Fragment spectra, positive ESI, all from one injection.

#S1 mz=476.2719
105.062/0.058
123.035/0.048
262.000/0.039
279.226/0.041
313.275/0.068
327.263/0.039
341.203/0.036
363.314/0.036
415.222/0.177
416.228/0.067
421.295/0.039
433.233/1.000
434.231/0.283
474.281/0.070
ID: Tentative composition C21H44NNaO7P+. This scan alone may not settle the call. (p = 0.54). Observed at 22.2 min.
Assigned peaks: 434.231: C18H38NNaO7P+ (loss of C3H6); 433.233: C19H39NaO7P+ (loss of C2H5N); 415.222: C19H37NaO6P+ (loss of C2H7NO); 313.275: C19H37O3+

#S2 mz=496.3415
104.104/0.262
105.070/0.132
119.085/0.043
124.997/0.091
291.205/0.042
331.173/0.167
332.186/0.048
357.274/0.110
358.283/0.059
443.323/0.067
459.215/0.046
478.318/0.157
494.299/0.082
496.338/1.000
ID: Tentative composition C24H51NO7P+. Observed at 22.4 min.

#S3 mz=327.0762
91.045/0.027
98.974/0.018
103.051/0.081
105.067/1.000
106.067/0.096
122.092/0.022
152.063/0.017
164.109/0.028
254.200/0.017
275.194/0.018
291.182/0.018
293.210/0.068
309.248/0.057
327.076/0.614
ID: Ranked ion formulas (unconfirmed): C12H15N4O5S+ 0.16. Observed at 22.6 min.

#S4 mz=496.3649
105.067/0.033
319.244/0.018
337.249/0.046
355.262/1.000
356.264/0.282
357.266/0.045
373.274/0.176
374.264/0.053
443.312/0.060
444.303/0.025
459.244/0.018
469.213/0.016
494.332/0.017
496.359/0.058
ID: Ion formula C28H50NO6+; adduct and structure open. Some main peaks are unassigned, so the spectrum may be mixed. Observed at 22.7 min.

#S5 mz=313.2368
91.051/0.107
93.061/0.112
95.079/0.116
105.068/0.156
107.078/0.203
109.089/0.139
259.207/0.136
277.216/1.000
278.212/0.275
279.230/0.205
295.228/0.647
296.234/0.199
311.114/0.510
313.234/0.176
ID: Ion C18H33O4+, likely [M+H]+ of C18H32O4; structure open. Observed at 22.9 min.

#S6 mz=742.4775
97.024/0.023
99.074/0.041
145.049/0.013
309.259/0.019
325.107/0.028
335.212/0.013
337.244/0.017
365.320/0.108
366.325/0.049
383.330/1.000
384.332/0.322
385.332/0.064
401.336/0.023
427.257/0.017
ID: Ion C39H68NO12+, likely [M+NH4]+ of C39H64O12; structure open. Class: Steroids and steroid derivatives. (p = 0.84). Observed at 23.0 min.
Structure candidates for C39H64O12 [M+NH4]+, most likely first: 1-Hydroxyvitamin D3 cellobioside, C=C1C(=CC=C2CCCC3(C)C2CCC3C(C)CCCC(C)C)CC(OC2OC(CO)C(OC3OC(CO)C(O)C(O)C3O)C(O)C2O)CC1O, p=24%; something else, p=76%
Assigned peaks: 385.332: C23H45O4+; 383.330: C27H43O+; 365.320: C27H41+

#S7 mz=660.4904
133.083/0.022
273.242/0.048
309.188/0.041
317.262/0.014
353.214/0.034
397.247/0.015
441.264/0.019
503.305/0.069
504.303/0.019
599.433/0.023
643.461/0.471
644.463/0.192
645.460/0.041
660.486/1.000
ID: Tentative composition C32H70NO12+. Class: Organooxygen compounds. (p = 0.80). Observed at 23.2 min.
Assigned peaks: 660.486: C32H70NO12+ precursor; 643.461: C32H67O12+ (loss of NH3); 599.433: C30H63O11+ (loss of C2H7NO); 503.305: C22H47O12+; 353.214: C23H29O3+; 309.188: C21H25O2+; 273.242: C16H33O3+

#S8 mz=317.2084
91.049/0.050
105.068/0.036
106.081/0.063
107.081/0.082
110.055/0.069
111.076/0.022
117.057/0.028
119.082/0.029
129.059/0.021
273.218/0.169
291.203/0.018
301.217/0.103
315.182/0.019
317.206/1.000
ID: Mass differences fit CO2 to 273.218. By mass alone: 107.081 C3H11N2O2+. Observed at 23.4 min.

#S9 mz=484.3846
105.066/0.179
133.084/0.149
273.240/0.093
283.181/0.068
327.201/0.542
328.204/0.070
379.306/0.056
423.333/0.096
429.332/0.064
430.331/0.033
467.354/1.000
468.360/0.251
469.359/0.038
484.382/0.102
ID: Ion formula C24H54NO8+; adduct and structure open. This scan alone may not settle the call. Observed at 23.5 min.

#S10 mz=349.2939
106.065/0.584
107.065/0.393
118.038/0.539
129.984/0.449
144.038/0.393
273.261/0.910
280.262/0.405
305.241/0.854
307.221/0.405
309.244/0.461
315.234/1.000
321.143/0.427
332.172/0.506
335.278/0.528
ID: By mass alone: 106.065 C7H8N+. Observed at 23.6 min.

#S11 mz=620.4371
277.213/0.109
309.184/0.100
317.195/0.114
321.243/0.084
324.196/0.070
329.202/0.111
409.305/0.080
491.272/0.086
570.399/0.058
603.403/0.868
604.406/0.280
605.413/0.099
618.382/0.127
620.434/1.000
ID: Tentative composition C32H62NO10+. This scan alone may not settle the call. Observed at 23.8 min.

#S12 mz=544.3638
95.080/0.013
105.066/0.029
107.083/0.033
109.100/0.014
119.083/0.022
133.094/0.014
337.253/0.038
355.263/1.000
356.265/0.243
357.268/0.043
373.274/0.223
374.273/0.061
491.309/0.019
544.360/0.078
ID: Ion C32H50NO6+, likely [M+NH4]+ of C32H46O6; structure open. Class: Steroids and steroid derivatives. (p = 0.76). Observed at 23.8 min.
Assigned peaks: 544.360: C32H50NO6+ precursor; 373.274: C24H37O3+; 355.263: C24H35O2+

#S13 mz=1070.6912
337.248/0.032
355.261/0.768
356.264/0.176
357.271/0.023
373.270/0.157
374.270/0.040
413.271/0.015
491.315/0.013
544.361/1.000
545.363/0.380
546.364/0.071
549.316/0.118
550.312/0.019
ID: Tentative composition C64H96NO12+. This ion alone may not settle the call. Some main peaks are unassigned, so the spectrum may be mixed. Observed at 23.8 min.

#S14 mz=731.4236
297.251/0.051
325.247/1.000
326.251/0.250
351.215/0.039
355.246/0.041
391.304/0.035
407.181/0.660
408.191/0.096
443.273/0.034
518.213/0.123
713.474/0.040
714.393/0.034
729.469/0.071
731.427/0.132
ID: Ion C38H59N4O10+, likely [M+H]+ of C38H58N4O10; structure open. Class: Carboxylic acids and derivatives. (p = 0.85). Observed at 23.8 min.
Structure candidates for C38H58N4O10 [M+H]+, most likely first: Lipoamicoumacin D, CCC(C)CCCCCCCCC(=O)NC(CCC(N)=O)C(=O)NC1CC(=O)OC1C(O)C(=O)NC(CC(C)C)C1Cc2cccc(O)c2C(=O)O1, p=20%; something else, p=80%
Assigned peaks: 731.427: C38H59N4O10+ precursor; 518.213: C25H32N3O9+; 408.191: C23H26N3O4+

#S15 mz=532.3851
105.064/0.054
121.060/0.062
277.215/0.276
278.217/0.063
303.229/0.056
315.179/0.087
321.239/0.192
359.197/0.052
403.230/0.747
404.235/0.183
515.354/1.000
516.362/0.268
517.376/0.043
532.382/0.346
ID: Ion formula C28H54NO8+; adduct and structure open. Observed at 23.9 min.

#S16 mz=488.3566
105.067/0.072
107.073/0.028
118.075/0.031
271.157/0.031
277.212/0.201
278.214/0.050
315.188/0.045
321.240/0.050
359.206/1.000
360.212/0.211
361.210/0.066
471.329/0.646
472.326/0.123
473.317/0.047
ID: Likely CC(C)(C)CC(C)(C)c1ccc(OCCOCCOCCOCCOCCOCCO)cc1 (C26H46O7, [M+NH4]+). (p = 0.70). Observed at 23.9 min.
Structure candidates for C26H46O7 [M+NH4]+, most likely first: CC(C)(C)CC(C)(C)c1ccc(OCCOCCOCCOCCOCCOCCO)cc1, p=70%; something else, p=30%
Assigned peaks: 472.326: C25H46NO7+ (loss of CH4); 471.329: C26H47O7+ (loss of NH3); 359.206: C18H31O7+ (*c1ccc(OCCOCCOCCOCCOCCOCCO)cc1)

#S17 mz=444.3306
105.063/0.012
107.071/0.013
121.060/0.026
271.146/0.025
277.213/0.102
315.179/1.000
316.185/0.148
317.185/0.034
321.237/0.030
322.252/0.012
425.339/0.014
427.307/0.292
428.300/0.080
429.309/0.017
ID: Likely CC(C)(C)CC(C)(C)c1ccc(OCCOCCOCCOCCOCCO)cc1 (C24H42O6, [M+NH4]+). (p = 0.73). Observed at 24.0 min.
Structure candidates for C24H42O6 [M+NH4]+, most likely first: CC(C)(C)CC(C)(C)c1ccc(OCCOCCOCCOCCOCCO)cc1, p=73%; something else, p=27%
Assigned peaks: 428.300: C23H42NO6+ (loss of CH4); 427.307: C24H43O6+ (loss of NH3); 315.179: C16H27O6+ (*c1ccc(OCCOCCOCCOCCOCCO)cc1)

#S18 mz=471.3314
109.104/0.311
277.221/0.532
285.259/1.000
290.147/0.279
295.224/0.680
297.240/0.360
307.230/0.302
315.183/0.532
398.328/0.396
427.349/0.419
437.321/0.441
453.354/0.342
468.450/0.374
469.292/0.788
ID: No annotation. Observed at 24.0 min.

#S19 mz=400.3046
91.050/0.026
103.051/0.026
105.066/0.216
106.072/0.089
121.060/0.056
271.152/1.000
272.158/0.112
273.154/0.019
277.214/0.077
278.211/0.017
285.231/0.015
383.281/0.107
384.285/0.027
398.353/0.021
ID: Ion C22H42NO5+, likely [M+NH4]+ of C22H38O5; structure open. This scan alone may not settle the call. (p = 0.75). Observed at 24.0 min.
Structure candidates for C22H38O5 [M+NH4]+, most likely first: Triton X-45(n=4), CC(C)(C)CC(C)(C)c1ccc(OCCOCCOCCOCCO)cc1, p=48%; something else, p=52%
Assigned peaks: 383.281: C22H39O5+ (loss of NH3); 271.152: C14H23O5+

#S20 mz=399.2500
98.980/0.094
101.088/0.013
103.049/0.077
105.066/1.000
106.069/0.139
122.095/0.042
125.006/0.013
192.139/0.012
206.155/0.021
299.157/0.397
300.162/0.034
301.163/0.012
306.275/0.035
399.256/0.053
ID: Tentative composition C18H40O7P+. This scan alone may not settle the call. Observed at 24.2 min.

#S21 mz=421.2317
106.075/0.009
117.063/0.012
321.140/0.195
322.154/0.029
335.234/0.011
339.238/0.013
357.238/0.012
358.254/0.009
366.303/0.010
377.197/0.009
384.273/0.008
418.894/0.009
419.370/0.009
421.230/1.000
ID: Tentative composition C18H39NaO7P+. Observed at 24.2 min.

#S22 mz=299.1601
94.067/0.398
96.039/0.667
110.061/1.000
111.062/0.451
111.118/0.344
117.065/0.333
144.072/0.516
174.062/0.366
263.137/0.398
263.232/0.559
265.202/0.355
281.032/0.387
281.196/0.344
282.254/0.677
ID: By mass alone: 117.065 C4H9N2O2+, 111.118 C8H15+. Observed at 24.3 min.

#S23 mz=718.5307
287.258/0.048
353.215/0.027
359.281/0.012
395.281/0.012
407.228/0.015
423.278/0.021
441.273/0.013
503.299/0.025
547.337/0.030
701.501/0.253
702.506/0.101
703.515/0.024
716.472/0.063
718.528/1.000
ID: Mass differences fit NH3 to 701.501. Ranked ion formulas (unconfirmed): C42H72NO8+ 0.15. Observed at 24.8 min.

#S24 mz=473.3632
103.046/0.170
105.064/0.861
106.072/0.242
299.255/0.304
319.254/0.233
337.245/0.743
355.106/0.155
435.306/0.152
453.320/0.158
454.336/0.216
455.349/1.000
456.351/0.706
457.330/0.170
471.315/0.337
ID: Ion formula C30H49O4+; adduct and structure open. Some main peaks are unassigned, so the spectrum may be mixed. Observed at 25.0 min.

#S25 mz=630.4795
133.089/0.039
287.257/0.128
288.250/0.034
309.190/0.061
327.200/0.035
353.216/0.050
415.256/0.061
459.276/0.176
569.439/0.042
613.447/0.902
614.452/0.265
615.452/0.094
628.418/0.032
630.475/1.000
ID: Ion C31H68NO11+, likely [M+NH4]+ of C31H64O11; structure open. Observed at 25.0 min.

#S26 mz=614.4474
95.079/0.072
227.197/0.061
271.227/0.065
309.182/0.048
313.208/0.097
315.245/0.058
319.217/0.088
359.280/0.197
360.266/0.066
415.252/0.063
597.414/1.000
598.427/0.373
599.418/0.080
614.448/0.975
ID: Tentative composition C30H64NO11+. The call may need more than this one scan. Observed at 25.1 min.

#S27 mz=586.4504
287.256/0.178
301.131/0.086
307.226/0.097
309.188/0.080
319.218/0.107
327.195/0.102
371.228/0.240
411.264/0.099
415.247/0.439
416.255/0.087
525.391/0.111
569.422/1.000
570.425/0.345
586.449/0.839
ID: Tentative composition C29H64NO10+. This scan alone may not settle the call. (p = 0.70). Observed at 25.1 min.
Assigned peaks: 586.449: C29H64NO10+ precursor; 569.422: C29H61O10+ (loss of NH3); 371.228: C16H35O9+; 307.226: C19H31O3+; 287.256: C17H35O3+

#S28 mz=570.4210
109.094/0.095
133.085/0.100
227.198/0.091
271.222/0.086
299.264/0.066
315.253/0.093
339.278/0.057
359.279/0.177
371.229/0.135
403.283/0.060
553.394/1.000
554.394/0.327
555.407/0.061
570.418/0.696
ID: Mass differences fit NH3 to 553.394. Observed at 25.2 min.

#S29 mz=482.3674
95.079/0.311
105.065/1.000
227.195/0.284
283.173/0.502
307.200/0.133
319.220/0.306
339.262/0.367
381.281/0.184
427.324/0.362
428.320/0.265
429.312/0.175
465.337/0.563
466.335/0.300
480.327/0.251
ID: By mass alone: 105.065 C3H9N2O2+. Observed at 25.3 min.

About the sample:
Organism: Niallia circulans
Mass spectrometer: micrOTOF-Q II
Preparation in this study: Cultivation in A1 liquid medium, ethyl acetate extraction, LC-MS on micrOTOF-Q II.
Study design: Marine bacterial isolates were grown in A1 liquid medium and extracted with ethyl acetate for molecular networking. The runs cover different isolates plus a medium control.
Material: culture extract
Extract: ethyl acetate
Medium: A1 liquid medium
Title: Dataset Creation from GNPS Molcular Networking - LOTE03
MassIVE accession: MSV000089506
